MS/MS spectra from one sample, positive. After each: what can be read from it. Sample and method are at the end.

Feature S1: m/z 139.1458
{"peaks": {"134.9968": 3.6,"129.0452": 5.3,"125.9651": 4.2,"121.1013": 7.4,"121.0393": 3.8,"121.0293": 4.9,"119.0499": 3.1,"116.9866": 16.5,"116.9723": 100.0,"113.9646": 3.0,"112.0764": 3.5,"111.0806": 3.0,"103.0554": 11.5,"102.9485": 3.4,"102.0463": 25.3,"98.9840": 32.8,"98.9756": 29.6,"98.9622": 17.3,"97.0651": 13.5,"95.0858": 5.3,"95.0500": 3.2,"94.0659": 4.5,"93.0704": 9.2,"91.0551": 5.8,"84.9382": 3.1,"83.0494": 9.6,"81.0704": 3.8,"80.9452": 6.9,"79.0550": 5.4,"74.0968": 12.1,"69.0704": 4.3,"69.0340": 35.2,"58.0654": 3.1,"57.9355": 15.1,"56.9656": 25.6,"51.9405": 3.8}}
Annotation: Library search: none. No confident formula.

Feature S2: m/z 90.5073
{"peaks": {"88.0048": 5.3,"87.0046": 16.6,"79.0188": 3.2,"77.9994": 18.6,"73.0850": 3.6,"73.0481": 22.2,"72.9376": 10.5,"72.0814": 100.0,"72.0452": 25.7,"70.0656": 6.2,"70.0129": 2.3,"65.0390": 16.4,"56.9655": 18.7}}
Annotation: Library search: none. No confident formula.

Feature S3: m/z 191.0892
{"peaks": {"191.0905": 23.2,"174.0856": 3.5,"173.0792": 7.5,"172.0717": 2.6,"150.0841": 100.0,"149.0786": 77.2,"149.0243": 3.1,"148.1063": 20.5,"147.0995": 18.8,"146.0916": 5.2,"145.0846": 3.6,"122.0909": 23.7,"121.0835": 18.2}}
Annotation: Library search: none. No confident formula. Neutral losses: C2H2O to 149.0786, CO2 to 147.0995.

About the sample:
Source given for the study: Rattus norvegicus
Acquired on: Thermo Q Exactive HF-X Orbitrap
Method: positive ion mode, reversed phase HSS T3
Sample: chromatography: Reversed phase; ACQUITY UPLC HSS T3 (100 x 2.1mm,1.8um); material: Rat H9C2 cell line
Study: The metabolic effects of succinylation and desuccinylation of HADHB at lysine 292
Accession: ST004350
